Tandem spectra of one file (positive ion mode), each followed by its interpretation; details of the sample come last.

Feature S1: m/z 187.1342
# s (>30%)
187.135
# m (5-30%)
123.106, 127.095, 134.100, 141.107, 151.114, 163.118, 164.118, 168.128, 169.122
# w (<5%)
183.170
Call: Mass differences fit 2 H2O to 151.114. Retention time: 213 s.

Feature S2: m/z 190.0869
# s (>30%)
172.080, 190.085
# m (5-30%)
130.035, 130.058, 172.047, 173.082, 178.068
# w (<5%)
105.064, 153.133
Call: Composition C11H12NO2+; not identified further. This scan alone may not settle the call. Retention time: 211 s.

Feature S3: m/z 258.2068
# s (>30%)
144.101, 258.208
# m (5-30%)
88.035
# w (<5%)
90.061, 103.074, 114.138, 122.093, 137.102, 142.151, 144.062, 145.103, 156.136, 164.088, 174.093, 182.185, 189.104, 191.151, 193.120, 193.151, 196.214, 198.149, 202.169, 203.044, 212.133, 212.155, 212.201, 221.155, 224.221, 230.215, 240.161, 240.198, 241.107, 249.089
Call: Mass differences fit CH2O2 to 212.201. Likely formula C14H27NO3 ([M+H]+, ion C14H28NO3+). This scan alone may not settle the call. Estimated probability 0.75. Retention time: 211 s.

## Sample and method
Species: Homo sapiens
Instrument: maXis
Clinical group: deceased
Method: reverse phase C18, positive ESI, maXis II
Extract: 80% methanol
Treatment: decomposition of donor body outdoors
Material: skin swab
Study: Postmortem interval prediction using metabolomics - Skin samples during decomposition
